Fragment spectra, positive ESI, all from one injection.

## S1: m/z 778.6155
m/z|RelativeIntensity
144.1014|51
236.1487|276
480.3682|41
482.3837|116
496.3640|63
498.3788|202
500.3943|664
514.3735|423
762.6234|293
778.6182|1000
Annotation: Tentative composition C46H84NO8+. RT 1279 s.
Fragment ions: 144.1014 C7H14NO2+ | 236.1487 C10H22NO5+ | 480.3682 C28H50NO5+ | 482.3837 C28H52NO5+ | 496.3640 C28H50NO6+ | 498.3788 C28H52NO6+ | 500.3943 C28H54NO6+ | 514.3735 C28H52NO7+ | 778.6182 precursor

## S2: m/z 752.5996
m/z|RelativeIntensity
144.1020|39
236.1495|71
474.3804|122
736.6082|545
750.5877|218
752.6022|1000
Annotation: Formula candidates: C44H82NO8+ 0.38. Low-mass fragments fit 144.1020 C7H14NO2+. RT 1264 s.

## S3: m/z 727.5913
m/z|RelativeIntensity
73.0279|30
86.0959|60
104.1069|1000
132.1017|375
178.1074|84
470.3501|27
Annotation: Tentative composition C42H80NO8+. RT 1333 s.

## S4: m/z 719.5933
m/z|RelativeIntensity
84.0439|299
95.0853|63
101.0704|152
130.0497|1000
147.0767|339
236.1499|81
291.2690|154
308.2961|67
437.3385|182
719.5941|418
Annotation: Tentative composition C43H79N2O6+. RT 1396 s.
Chance of each structure for C43H78N2O6 [M+H]+: CCCCCCCCC=CCCCCCCCC(=O)OC(CCCCCCCC=CCCCCCCCC)CC(=O)NC(CCC(N)=O)C(=O)O (in silico) (11%) | CCCCCCCCC=CCCCCCCCC(=O)OC(C=CCCCCCCCC)CCCCCCCCC(=O)NC(CCC(N)=O)C(=O)O (in silico) (3%) | CCCCCCC=CCCCCCCCC(=O)OC(CCCC=CCCCCCCCC)CCCCCCCC(=O)NC(CCC(N)=O)C(=O)O (in silico) (3%) | not listed (83%)
Fragment ions: 84.0439 C4H6NO+ | 95.0853 C7H11+ | 101.0704 C4H9N2O+ | 130.0497 C5H8NO3+ | 147.0767 C5H11N2O3+ | 236.1499 C10H22NO5+ | 291.2690 C20H35O+ | 437.3385 C25H45N2O4+ | 719.5941 precursor

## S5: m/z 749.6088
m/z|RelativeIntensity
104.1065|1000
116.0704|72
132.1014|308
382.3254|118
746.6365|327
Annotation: Low-mass fragments fit 116.0704 C5H10NO2+, 104.1065 C5H14NO+. Commonly read as 104.1065 (choline), though other structures fit. RT 1344 s.

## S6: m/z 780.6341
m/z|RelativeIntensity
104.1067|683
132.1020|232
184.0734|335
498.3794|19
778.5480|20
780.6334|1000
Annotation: Low-mass fragments fit 132.1020 C6H14NO2+, 104.1067 C5H14NO+. Commonly read as 104.1067 (choline), though other structures fit. RT 1420 s.

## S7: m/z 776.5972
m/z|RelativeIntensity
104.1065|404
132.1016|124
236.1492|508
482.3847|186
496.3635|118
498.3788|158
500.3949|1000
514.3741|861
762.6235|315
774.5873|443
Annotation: Low-mass fragments fit 132.1016 C6H14NO2+, 104.1065 C5H14NO+. Commonly read as 104.1065 (choline), though other structures fit. RT 1277 s.

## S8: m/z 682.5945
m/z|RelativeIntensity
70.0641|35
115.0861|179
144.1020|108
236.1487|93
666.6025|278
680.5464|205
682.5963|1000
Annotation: Low-mass fragments fit 144.1020 C7H14NO2+, 115.0861 C5H11N2O+, 70.0641 C4H8N+. RT 1277 s.

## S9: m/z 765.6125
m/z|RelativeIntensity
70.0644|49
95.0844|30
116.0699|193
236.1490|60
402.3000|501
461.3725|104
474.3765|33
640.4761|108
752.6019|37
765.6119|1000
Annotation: Low-mass fragments fit 116.0699 C5H10NO2+, 95.0844 C7H11+, 70.0644 C4H8N+. RT 1259 s.

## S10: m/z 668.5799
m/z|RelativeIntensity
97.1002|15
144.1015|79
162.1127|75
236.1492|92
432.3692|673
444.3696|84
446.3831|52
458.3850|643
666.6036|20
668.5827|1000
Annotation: Tentative composition C40H78NO6+. RT 1397 s.
Fragment ions: 144.1015 C7H14NO2+ | 162.1127 C7H16NO3+ | 236.1492 C10H22NO5+ | 432.3692 C24H50NO5+ | 444.3696 C25H50NO5+ | 446.3831 C25H52NO5+ | 458.3850 C26H52NO5+ | 668.5827 precursor

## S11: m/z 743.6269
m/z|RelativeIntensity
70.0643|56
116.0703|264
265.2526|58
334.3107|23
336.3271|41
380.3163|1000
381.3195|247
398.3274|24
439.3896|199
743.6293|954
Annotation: Low-mass fragments fit 116.0703 C5H10NO2+, 70.0643 C4H8N+. RT 1342 s.

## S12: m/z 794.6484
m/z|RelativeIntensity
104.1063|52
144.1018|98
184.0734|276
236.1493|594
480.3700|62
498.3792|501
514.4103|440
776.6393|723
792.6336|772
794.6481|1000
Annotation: Neutral losses: H2O to 776.6393. Low-mass fragments fit 144.1018 C7H14NO2+, 104.1063 C5H14NO+. RT 1313 s.

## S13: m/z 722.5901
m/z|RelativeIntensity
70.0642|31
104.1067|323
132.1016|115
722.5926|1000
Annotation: Tentative composition C41H81NNaO7+. Another ion of the same compound would help confirm this. RT 1340 s.
Fragment ions: 70.0642 C4H8N+ | 104.1067 C5H14NO+ | 132.1016 C6H14NO2+ | 722.5926 precursor

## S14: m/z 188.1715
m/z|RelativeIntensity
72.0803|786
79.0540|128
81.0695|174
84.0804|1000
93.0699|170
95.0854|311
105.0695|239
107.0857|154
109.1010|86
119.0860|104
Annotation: Not annotated. RT 1456 s.

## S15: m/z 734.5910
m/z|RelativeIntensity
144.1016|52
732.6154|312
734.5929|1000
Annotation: Tentative composition C44H80NO7+. Another ion of the same compound would help confirm this. RT 1339 s.

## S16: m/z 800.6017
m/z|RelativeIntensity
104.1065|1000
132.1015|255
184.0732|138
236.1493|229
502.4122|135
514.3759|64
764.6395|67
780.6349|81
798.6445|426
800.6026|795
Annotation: Tentative composition C48H82NO8+. RT 1316 s.
Fragment ions: 104.1065 C5H14NO+ | 132.1015 C6H14NO2+ | 184.0732 C9H12O4+• | 236.1493 C10H22NO5+ | 800.6026 precursor

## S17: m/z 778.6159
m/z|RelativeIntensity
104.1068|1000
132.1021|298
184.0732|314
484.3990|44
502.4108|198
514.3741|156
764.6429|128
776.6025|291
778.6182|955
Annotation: Low-mass fragments fit 132.1021 C6H14NO2+, 104.1068 C5H14NO+. Commonly read as 104.1068 (choline), though other structures fit. RT 1353 s.

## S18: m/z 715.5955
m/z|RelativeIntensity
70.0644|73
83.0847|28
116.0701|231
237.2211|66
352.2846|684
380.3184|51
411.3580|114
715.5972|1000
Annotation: Formula candidates: C44H79N2O5+ 0.09. Low-mass fragments fit 116.0701 C5H10NO2+, 70.0644 C4H8N+. RT 1274 s.

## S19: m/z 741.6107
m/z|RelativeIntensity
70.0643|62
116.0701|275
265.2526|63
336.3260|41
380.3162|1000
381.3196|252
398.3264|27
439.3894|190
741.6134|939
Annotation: Low-mass fragments fit 116.0701 C5H10NO2+, 70.0643 C4H8N+. RT 1296 s.

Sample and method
Source: Dichothrix
Instrument: impact II
Preparation in this study: Organic extracts (MeOH; BuOH and EtOAc fractions of Dichothrix) analyzed by LC-MS/MS on a Bruker impact II.
Extract: butanol
Project: Sea Urchin Feeding studies
Keywords: cyanobacteria, algae, sea urchin, molassamide, dictyol B
